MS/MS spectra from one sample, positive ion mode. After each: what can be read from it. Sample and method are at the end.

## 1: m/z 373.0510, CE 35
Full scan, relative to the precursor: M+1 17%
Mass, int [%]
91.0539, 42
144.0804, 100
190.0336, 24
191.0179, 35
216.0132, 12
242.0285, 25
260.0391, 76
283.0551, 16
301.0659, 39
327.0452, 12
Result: Neutral losses: CH2O2 to 327.0452. Candidate ion formulas, none certain: C13H13N2O11+ 0.81; C10H15N4NaO8P+ 0.18. Top candidate: [M+H]+ of C13H12N2O11. If C13H13N2O11+: fragments: 327.0452 C12H11N2O9+, 301.0659 C11H13N2O8+, 283.0551 C11H11N2O7+, 260.0391 C9H10NO8+, 242.0285 C9H8NO7+, 216.0132 C7H6NO7+, 191.0179 C6H7O7+, 190.0336 C6H8NO6+, 144.0804 C10H10N+, 91.0539 C7H7+. Observed at 6.4 min.

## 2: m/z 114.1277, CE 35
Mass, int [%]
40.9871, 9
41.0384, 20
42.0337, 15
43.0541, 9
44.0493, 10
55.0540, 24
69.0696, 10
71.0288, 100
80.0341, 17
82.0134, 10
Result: Tentative composition C7H16N+. Some main peaks are unassigned, so the spectrum may be mixed. The spectrum may be mixed. Observed at 6.5 min.

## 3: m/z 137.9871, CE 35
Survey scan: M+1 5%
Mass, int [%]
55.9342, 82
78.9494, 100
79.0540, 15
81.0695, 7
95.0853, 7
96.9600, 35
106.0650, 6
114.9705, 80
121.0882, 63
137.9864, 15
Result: Unassigned. Observed at 6.5 min.

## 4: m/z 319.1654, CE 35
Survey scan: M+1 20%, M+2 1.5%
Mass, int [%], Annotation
60.0805, 13, C3H10N+
85.0281, 100, C4H5O2+
130.0647, 96, C9H8N+
144.1015, 5, C7H14NO2+
176.0702, 14, C10H10NO2+
260.0912, 3, 
319.1647, 13, C17H23N2O4+ (precursor)
Result: [M+H]+ of C17H22N2O4; a weak lead is C[N+](C)(C)CC(CC(=O)[O-])OC(=O)Cc1c[nH]c2ccccc12 or something close to it. Likely class: Indoles and derivatives. Confidence 0.50. Observed at 6.5 min.
Candidates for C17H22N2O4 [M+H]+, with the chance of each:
- 0.37 C[N+](C)(C)CC(CC(=O)[O-])OC(=O)Cc1c[nH]c2ccccc12
- 0.63 none of these

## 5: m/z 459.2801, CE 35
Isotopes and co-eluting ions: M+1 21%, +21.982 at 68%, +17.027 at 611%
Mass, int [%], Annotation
87.0438, 9, C4H7O2+
89.0594, 100, C4H9O2+
103.0386, 13, C4H7O3+
131.0699, 4, 
133.0855, 58, C6H13O3+
177.1118, 13, C8H17O4+
221.1377, 4, C10H21O5+
232.0082, 6, 
Result: Tentatively decaethylene glycol, OCCOCCOCCOCCOCCOCCOCCOCCOCCOCCO (C20H42O11, [M+H]+). Confidence 0.60. Observed at 6.6 min.
Candidates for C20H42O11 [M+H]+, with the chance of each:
- 0.60 decaethylene glycol, OCCOCCOCCOCCOCCOCCOCCOCCOCCOCCO
- 0.40 none of these

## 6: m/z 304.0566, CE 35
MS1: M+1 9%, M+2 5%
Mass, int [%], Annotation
70.0284, 4, C3H4NO+
88.0390, 40, 
167.0274, 3, 
217.0239, 100, 
304.0567, 5, C13H10N3O6+ (precursor)
Result: Tentative composition C13H10N3O6+. This scan alone may not settle the call. Confidence 0.71. Observed at 6.7 min.

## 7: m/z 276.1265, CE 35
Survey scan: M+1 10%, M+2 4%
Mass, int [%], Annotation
46.0649, 100, C2H8N+
58.9948, 73, C2H3S+
67.0540, 59, C5H7+
86.0056, 87, C3H4NS+
93.0696, 94, C7H9+
97.0103, 74, C5H5S+
109.1008, 68, C8H13+
132.0111, 61, C4H6NO2S+
154.1222, 74, C9H16NO+
276.1257, 64, C12H22NO4S+ (precursor)
Result: Tentatively 2-(7-carboxyheptyl)-1,3-thiazolidine-4-carboxylic acid, O=C(O)CCCCCCCC1NC(C(=O)O)CS1 (C12H21NO4S, [M+H]+). Likely class: Carboxylic acids and derivatives. Confidence 0.64. Observed at 6.8 min.
Candidates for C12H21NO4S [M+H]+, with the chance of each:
- 0.64 2-(7-carboxyheptyl)-1,3-thiazolidine-4-carboxylic acid, O=C(O)CCCCCCCC1NC(C(=O)O)CS1
- 0.36 none of these

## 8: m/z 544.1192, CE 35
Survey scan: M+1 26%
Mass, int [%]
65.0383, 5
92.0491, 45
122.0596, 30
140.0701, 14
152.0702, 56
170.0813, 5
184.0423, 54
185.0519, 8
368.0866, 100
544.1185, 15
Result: Neutral losses: C6H8O6 to 368.0866. By mass alone: 152.0702 C8H10NO2+, 140.0701 C7H10NO2+, 122.0596 C7H8NO+, 92.0491 C6H6N+. Observed at 6.8 min.

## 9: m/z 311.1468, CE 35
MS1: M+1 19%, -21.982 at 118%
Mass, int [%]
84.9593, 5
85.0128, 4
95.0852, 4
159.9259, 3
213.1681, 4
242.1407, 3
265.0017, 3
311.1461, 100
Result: Tentative composition C14H24NaO6+. Another ion of the same compound would help confirm this. Observed at 7.0 min.

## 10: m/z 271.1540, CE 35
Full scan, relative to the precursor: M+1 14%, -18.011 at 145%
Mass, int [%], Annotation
75.0258, 72, 
79.0539, 53, C6H7+
81.0696, 43, C6H9+
91.0539, 100, C7H7+
93.0696, 59, C7H9+
105.0695, 62, C8H9+
111.0437, 47, C6H7O2+
121.0645, 51, C8H9O+
133.1008, 51, C10H13+
193.1219, 50, C12H17O2+ (C2H6O3 lost)
Result: C14H23O5+; most likely C14H22O5 as [M+H]+. No structure assigned. Confidence 0.81. Observed at 7.0 min.

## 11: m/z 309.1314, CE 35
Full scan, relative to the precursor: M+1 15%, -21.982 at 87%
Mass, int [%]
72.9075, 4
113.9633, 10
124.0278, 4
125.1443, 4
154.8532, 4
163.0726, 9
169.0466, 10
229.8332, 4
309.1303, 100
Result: The ion is C14H22NaO6+. Another ion of the same compound would help confirm this. Observed at 7.1 min.

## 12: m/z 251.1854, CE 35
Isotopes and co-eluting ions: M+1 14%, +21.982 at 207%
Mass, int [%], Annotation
57.0333, 7, C3H5O+
59.0489, 100, C3H7O+
75.0258, 3, 
91.0539, 3, 
98.9838, 6, 
117.0906, 4, 
193.0830, 4, 
Result: Tentatively Tetrapropylene glycol, CC(O)COC(C)COC(C)COC(C)CO (C12H26O5, [M+H]+). Confidence 0.51. Observed at 7.1 min.
Candidates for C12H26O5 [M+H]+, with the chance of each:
- 0.51 Tetrapropylene glycol, CC(O)COC(C)COC(C)COC(C)CO
- 0.07 CC(O)COCC(C)OC(C)COCC(C)O
- 0.06 1-[2-[2-(2-hydroxypropoxy)propoxy]propoxy]propan-2-ol, CC(O)COCC(C)OCC(C)OCC(C)O
- 0.04 3-[3-[3-(3-hydroxypropoxy)propoxy]propoxy]propan-1-ol, OCCCOCCCOCCCOCCCO
- 0.32 none of these

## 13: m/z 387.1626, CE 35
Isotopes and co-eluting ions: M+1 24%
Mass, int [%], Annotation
70.0397, 70, 
94.0647, 17, C6H8N+ from *c1ccc(N)cc1
122.0596, 97, C7H8NO+ from *COc1ccc(N)cc1
127.0350, 95, C7H5F2+
146.0961, 15, C10H12N+
148.0753, 50, C9H10NO+
160.0752, 58, C10H10NO+
162.0909, 19, C10H12NO+
173.0831, 100, 
387.1624, 31, C20H21F2N4O2+ (precursor)
Result: [M+H]+ of C20H20F2N4O2, probably Nc1ccc(OCC2COC(Cn3cncn3)(c3ccc(F)cc3F)C2)cc1. Likely class: Benzene and substituted derivatives. Confidence 0.76. Observed at 7.3 min.
Candidates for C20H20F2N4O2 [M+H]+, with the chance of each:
- 0.76 Nc1ccc(OCC2COC(Cn3cncn3)(c3ccc(F)cc3F)C2)cc1
- 0.24 none of these

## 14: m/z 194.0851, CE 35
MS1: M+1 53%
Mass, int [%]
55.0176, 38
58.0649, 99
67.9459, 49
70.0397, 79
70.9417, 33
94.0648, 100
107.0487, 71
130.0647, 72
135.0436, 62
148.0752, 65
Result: By mass alone: 58.0649 C3H8N+. Observed at 7.3 min.

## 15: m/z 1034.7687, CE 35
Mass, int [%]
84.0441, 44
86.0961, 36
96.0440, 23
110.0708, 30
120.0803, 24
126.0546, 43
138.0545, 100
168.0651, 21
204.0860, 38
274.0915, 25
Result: By mass alone: 168.0651 C8H10NO3+, 138.0545 C7H8NO2+, 126.0546 C6H8NO2+, 120.0803 C8H10N+, 110.0708 C5H8N3+, 96.0440 C5H6NO+, 86.0961 C5H12N+, 84.0441 C4H6NO+. Observed at 7.3 min.

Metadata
Source: Homo sapiens
Mass spectrometer: Thermo Orbitrap Fusion Lumos Tribrid
Run details: clinical group: leukemia, long-term responder to CD19 CAR T therapy; treatment: CD19 CAR T cell therapy; material: bone marrow serum; method: reversed-phase positive; time: day 28 after CAR T infusion; outcome: Long-term responders
Dataset: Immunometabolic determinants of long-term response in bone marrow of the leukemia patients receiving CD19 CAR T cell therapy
